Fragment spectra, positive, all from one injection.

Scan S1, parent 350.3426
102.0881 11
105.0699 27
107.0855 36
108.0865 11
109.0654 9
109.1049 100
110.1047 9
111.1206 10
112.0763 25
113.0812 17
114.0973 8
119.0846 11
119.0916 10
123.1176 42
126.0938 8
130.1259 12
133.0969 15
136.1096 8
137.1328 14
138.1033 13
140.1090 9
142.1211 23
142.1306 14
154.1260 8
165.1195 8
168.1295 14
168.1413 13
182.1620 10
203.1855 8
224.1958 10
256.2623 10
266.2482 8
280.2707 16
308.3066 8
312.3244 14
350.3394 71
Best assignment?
Low-mass fragments fit 140.1090 C8H14NO+, 133.0969 C5H13N2O2+, 123.1176 C9H15+. Retention 913 s.

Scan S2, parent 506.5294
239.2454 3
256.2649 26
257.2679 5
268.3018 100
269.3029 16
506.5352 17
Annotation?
Tentatively N-[(Z)-octadec-9-enyl]hexadecanamide, CCCCCCCCC=CCCCCCCCCNC(=O)CCCCCCCCCCCCCCC or a related isomer (C34H67NO, [M+H]+). Class: Fatty Acyls. Retention 916 s.
Fragment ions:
- m/z 506.5352 C34H68NO+ precursor
- m/z 268.3018 C18H38N+
- m/z 256.2649 C16H34NO+
Structure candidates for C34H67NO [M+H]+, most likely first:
- N-[(Z)-octadec-9-enyl]hexadecanamide, CCCCCCCCC=CCCCCCCCCNC(=O)CCCCCCCCCCCCCCC: 0.61
- not listed: 0.39

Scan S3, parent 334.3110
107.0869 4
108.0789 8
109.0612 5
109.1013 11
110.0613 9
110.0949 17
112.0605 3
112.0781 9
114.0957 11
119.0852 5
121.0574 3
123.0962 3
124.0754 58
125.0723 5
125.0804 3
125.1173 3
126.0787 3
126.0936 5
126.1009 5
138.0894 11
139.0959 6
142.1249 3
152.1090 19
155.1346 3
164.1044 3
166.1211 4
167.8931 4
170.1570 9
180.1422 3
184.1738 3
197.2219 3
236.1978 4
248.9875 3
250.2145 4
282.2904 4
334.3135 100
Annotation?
Tentative composition C22H40NO+. Retention 918 s.
Fragment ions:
- m/z 334.3135 C22H40NO+ precursor
- m/z 152.1090 C9H14NO+
- m/z 142.1249 C8H16NO+
- m/z 126.0936 C7H12NO+
- m/z 124.0754 C7H10NO+
- m/z 119.0852 C9H11+
- m/z 110.0613 C6H8NO+
- m/z 109.1013 C8H13+
- m/z 107.0869 C8H11+

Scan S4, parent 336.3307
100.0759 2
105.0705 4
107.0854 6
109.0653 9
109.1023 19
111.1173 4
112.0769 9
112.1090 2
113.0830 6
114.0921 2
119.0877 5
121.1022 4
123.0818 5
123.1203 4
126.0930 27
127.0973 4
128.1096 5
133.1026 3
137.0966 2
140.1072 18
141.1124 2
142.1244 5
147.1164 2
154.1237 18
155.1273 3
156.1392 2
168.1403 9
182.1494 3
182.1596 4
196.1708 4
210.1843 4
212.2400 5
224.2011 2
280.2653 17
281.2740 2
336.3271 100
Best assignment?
Low-mass fragments fit 133.1026 C10H13+, 121.1022 C9H13+, 111.1173 C8H15+, 109.1023 C8H13+, 105.0705 C8H9+. Retention 925 s.

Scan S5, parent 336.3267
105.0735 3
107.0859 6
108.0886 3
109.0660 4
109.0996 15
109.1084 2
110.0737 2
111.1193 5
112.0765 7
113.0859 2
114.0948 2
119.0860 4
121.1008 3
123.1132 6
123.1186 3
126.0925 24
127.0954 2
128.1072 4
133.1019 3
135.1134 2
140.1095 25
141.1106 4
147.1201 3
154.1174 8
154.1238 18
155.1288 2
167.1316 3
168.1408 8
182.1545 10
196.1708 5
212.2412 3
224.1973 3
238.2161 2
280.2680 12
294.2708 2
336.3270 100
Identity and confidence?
Ion C22H42NO+, likely [M+H]+ of C22H41NO; structure open. Retention 927 s.
Fragment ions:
- m/z 336.3270 C22H42NO+ precursor
- m/z 238.2161 C15H28NO+ (loss of C7H14)
- m/z 196.1708 C12H22NO+
- m/z 182.1545 C11H20NO+
- m/z 168.1408 C10H18NO+
- m/z 154.1238 C9H16NO+
- m/z 133.1019 C10H13+
- m/z 128.1072 C7H14NO+
- m/z 126.0925 C7H12NO+
- m/z 123.1186 C9H15+
- m/z 121.1008 C9H13+
- m/z 119.0860 C9H11+
- m/z 112.0765 C6H10NO+
- m/z 109.0660 C7H9O+
- m/z 107.0859 C8H11+

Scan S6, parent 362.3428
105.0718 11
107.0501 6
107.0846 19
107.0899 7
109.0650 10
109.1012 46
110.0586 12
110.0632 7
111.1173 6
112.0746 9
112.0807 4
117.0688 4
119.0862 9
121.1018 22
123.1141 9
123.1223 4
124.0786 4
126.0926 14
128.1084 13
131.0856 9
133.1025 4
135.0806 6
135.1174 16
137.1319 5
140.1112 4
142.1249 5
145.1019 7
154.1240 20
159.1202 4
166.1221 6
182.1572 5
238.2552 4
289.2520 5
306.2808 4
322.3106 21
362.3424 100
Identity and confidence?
Tentatively the lipid FA 20:3 amide of isobutylamine (C24H43NO, [M+H]+). Retention 930 s.
Fragment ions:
- m/z 362.3424 C24H44NO+ precursor
- m/z 322.3106 C21H40NO+ (loss of C3H4)
- m/z 306.2808 C20H36NO+ (loss of C4H8)
- m/z 289.2520 C20H33O+ (loss of C4H11N)
- m/z 238.2552 C16H32N+
- m/z 154.1240 C9H16NO+
- m/z 145.1019 C11H13+
- m/z 142.1249 C8H16NO+
- m/z 135.1174 C10H15+
- m/z 135.0806 C9H11O+
- m/z 133.1025 C10H13+
- m/z 131.0856 C10H11+
- m/z 128.1084 C7H14NO+
- m/z 126.0926 C7H12NO+
- m/z 121.1018 C9H13+
- m/z 119.0862 C9H11+
- m/z 111.1173 C8H15+
- m/z 109.1012 C8H13+
- m/z 109.0650 C7H9O+
- m/z 107.0501 C7H7O+
- m/z 105.0718 C8H9+

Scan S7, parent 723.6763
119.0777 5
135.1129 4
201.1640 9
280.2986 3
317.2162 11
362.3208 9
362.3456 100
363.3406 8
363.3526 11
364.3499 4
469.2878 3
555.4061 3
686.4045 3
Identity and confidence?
Tentatively the lipid FA 20:3 amide of isobutylamine (C24H43NO, [2M+H]+). This ion alone may not settle the call. Retention 931 s.
Fragment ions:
- m/z 363.3406 C23H43N2O+
- m/z 362.3456 C24H44NO+
- m/z 201.1640 C15H21+

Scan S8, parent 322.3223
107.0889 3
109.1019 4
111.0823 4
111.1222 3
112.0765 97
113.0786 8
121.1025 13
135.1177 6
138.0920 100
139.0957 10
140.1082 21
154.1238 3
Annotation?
Low-mass fragments fit 135.1177 C10H15+, 121.1025 C9H13+. Retention 934 s.

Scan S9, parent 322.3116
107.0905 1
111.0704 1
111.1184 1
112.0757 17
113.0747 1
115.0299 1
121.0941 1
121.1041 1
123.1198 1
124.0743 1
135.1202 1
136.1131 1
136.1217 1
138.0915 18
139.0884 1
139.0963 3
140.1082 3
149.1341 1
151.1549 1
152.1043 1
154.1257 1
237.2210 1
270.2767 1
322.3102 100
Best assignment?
Formula candidates: C21H40NO+, score 0.65. Top candidate: [M+H]+ of C21H39NO. If C21H40NO+: assigned ions: 149.1341 C11H17+, 140.1082 C8H14NO+, 138.0915 C8H12NO+, 112.0757 C6H10NO+, 111.1184 C8H15+. Retention 935 s.

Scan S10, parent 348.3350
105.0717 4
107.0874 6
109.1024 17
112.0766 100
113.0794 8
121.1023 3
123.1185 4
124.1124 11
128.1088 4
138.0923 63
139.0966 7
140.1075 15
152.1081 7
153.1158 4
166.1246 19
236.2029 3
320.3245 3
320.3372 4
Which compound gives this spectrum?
Low-mass fragments fit 109.1024 C8H13+, 107.0874 C8H11+. Retention 939 s.

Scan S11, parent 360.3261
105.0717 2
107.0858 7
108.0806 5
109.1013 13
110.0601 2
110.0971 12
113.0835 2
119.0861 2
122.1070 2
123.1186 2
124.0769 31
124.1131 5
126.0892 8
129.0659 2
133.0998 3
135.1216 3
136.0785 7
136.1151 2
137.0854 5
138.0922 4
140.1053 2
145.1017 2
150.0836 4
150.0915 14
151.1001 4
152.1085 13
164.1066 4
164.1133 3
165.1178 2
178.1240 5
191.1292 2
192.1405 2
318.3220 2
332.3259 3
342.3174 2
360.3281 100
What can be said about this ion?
Probably FA 20:3 amide of pyrrolidine, C24H41NO, as [M+H]+. Retention 941 s.
Fragment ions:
- m/z 360.3281 C24H42NO+ precursor
- m/z 342.3174 C24H40N+ (loss of H2O)
- m/z 192.1405 C12H18NO+
- m/z 178.1240 C11H16NO+
- m/z 164.1066 C10H14NO+
- m/z 152.1085 C9H14NO+
- m/z 150.0915 C9H12NO+
- m/z 145.1017 C11H13+
- m/z 138.0922 C8H12NO+
- m/z 124.1131 C8H14N+
- m/z 124.0769 C7H10NO+
- m/z 123.1186 C9H15+
- m/z 119.0861 C9H11+
- m/z 110.0971 C7H12N+
- m/z 110.0601 C6H8NO+
- m/z 109.1013 C8H13+
- m/z 108.0806 C7H10N+
- m/z 107.0858 C8H11+
- m/z 105.0717 C8H9+

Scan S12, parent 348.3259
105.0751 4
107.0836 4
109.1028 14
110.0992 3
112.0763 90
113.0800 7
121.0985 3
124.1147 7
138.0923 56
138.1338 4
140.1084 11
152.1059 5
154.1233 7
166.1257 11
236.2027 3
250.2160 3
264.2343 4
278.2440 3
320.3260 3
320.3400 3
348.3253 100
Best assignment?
Formula candidates: C23H42NO+, score 0.81. Top candidate: [M+H]+ of C23H41NO. If C23H42NO+: main product ions: 264.2343 C17H30NO+, 154.1233 C9H16NO+, 140.1084 C8H14NO+, 138.0923 C8H12NO+, 112.0763 C6H10NO+, 109.1028 C8H13+. Retention 949 s.

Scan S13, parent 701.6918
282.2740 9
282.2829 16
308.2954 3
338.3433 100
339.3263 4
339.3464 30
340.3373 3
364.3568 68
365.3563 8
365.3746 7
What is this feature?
Formula candidates: C46H89N2O2+, score 0.68. If C46H89N2O2+: fragment formulas: 365.3563 C23H45N2O+, 364.3568 C24H46NO+, 339.3263 C22H43O2+, 338.3433 C22H44NO+, 282.2829 C18H36NO+. Retention 950 s.

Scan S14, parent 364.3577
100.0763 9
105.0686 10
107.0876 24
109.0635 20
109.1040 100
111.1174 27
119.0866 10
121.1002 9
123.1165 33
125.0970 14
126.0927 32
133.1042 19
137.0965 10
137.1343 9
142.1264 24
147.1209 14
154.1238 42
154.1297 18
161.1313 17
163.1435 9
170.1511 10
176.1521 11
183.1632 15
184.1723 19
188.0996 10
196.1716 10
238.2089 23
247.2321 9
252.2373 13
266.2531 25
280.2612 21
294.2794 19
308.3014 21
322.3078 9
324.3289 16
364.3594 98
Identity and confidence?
Tentative composition C24H46NO+. This scan alone may not settle the call. Retention 958 s.

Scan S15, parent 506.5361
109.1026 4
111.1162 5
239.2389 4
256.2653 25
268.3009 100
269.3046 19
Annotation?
Tentatively N-[(Z)-octadec-9-enyl]hexadecanamide, CCCCCCCCC=CCCCCCCCCNC(=O)CCCCCCCCCCCCCCC or a related isomer (C34H67NO, [M+H]+). Retention 962 s.
Fragment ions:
- m/z 268.3009 C18H38N+
- m/z 256.2653 C16H34NO+
- m/z 111.1162 C8H15+
Structure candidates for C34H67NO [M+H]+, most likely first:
- N-[(Z)-octadec-9-enyl]hexadecanamide, CCCCCCCCC=CCCCCCCCCNC(=O)CCCCCCCCCCCCCCC: 0.54
- not listed: 0.46

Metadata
Sample origin: Piper nigrum
MS platform: Xevo G2 Q-Tof
Material: plant fruit
Extract: methanol
Method: positive ion mode, C18, Xevo G2 Q-TOF
Project: LC-MS/MS data from 337 Medicinal Plants listed in Korean Pharmacopeia
